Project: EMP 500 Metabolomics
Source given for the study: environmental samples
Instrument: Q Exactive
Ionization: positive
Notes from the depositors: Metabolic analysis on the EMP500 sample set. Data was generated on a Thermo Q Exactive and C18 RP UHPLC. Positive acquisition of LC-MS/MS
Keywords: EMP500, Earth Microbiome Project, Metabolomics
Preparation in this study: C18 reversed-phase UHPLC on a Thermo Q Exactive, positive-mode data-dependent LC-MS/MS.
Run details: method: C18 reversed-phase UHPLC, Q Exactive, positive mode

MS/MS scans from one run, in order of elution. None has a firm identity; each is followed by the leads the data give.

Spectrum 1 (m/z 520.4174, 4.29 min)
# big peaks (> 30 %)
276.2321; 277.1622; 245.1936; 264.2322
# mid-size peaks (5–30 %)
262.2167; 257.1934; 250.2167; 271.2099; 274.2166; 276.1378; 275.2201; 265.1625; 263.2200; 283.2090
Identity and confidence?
Unknown.

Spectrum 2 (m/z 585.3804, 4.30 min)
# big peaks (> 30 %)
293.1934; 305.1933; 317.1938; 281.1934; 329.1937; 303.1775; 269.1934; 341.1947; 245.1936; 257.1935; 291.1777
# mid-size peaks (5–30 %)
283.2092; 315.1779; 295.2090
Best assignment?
Possibly a dimer of the ion at 293.1934.

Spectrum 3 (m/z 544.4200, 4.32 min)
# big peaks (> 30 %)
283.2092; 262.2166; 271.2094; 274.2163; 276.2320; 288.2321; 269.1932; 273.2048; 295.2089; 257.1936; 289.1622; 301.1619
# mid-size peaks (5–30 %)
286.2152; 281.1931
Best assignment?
No confident match or formula.

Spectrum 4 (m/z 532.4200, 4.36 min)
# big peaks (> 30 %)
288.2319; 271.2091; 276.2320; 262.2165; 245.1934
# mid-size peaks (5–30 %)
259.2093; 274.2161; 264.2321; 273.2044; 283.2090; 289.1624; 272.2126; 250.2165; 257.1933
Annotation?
Not annotated.

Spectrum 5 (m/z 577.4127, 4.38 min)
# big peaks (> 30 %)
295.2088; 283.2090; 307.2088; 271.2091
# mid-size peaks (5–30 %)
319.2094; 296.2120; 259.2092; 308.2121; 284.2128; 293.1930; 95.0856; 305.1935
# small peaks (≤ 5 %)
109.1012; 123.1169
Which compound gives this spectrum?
Ion formula probably C30H58NO9+. What was isolated is the M+1 isotope of that ion.

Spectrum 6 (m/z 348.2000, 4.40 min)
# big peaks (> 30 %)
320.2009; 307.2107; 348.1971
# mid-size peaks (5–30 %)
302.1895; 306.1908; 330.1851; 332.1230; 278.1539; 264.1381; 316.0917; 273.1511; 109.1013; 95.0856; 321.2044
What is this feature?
Losses from the precursor: C2H2O to 306.1908. Small ions: 109.1013 C8H13+, 95.0856 C7H11+.

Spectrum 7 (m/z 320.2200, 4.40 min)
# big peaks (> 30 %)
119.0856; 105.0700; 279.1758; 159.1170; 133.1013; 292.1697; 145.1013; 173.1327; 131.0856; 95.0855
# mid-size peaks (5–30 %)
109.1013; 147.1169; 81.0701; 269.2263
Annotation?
Small ions: 119.0856 C9H11+, 109.1013 C8H13+, 105.0700 C8H9+, 95.0855 C7H11+, 81.0701 C6H9+.

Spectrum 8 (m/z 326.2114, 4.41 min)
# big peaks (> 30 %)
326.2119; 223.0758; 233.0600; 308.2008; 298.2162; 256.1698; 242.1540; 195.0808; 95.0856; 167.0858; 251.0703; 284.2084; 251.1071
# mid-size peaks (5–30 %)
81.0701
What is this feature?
Losses from the precursor: H2O to 308.2008, CO to 298.2162. Ion formula probably C21H28NO2+. (p = 0.81)

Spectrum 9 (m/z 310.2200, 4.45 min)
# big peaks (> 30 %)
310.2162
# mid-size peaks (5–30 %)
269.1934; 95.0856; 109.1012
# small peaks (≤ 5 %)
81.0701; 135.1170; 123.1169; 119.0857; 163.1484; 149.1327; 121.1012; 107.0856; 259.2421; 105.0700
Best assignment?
Small ions: 163.1484 C12H19+, 149.1327 C11H17+, 135.1170 C10H15+, 123.1169 C9H15+, 119.0857 C9H11+, 109.1012 C8H13+, 95.0856 C7H11+, 81.0701 C6H9+. Formula candidates: C18H32NOS+ (95% of fragment height). If right, neutral C18H31NOS, [M+H]+.

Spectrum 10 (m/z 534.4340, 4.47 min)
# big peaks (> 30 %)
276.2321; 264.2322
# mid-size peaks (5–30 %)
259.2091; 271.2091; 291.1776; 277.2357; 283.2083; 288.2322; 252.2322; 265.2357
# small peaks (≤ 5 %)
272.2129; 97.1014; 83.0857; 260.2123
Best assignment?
Formula candidates: C33H60NO2S+ (89% of fragment height). If right, neutral C33H59NO2S, [M+H]+.

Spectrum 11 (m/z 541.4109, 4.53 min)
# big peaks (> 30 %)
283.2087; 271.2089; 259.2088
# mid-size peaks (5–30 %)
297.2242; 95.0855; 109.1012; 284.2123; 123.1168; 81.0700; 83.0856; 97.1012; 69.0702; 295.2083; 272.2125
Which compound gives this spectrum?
Possibly a dimer of the ion at 271.2089. Small ions: 123.1168 C9H15+, 109.1012 C8H13+, 97.1012 C7H13+, 95.0855 C7H11+, 83.0856 C6H11+, 81.0700 C6H9+, 69.0702 C5H9+.

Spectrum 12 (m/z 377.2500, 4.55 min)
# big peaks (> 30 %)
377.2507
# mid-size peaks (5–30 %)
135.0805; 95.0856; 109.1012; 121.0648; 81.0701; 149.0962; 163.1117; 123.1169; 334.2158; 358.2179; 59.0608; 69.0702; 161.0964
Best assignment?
Small ions: 123.1169 C9H15+, 109.1012 C8H13+, 95.0856 C7H11+, 81.0701 C6H9+, 69.0702 C5H9+, 59.0608 C2H7N2+.

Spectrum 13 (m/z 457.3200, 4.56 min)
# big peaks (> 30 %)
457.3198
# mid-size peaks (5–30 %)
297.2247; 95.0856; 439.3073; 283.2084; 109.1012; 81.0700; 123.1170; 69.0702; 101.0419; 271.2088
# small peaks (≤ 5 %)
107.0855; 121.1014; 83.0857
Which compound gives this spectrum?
Small ions: 123.1170 C9H15+, 121.1014 C9H13+, 109.1012 C8H13+, 107.0855 C8H11+, 95.0856 C7H11+, 83.0857 C6H11+, 81.0700 C6H9+, 69.0702 C5H9+.

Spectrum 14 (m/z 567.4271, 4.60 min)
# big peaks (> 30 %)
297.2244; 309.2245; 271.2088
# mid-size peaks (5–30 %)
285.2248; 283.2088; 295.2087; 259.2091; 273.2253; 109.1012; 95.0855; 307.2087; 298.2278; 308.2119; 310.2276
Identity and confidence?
Small ions: 109.1012 C8H13+, 95.0855 C7H11+.

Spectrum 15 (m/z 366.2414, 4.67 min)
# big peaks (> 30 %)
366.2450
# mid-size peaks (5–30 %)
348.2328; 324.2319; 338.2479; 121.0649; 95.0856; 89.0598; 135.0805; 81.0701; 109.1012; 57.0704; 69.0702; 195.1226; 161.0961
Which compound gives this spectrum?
Losses from the precursor: CO to 338.2479, C2H2O to 324.2319. Small ions: 109.1012 C8H13+, 95.0856 C7H11+, 89.0598 C4H9O2+, 81.0701 C6H9+, 69.0702 C5H9+, 57.0704 C4H9+. Commonly read as 89.0598 (polyethylene glycol unit), though other structures fit. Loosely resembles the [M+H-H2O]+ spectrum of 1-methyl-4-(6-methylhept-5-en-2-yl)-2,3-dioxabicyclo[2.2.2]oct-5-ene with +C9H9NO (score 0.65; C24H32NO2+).
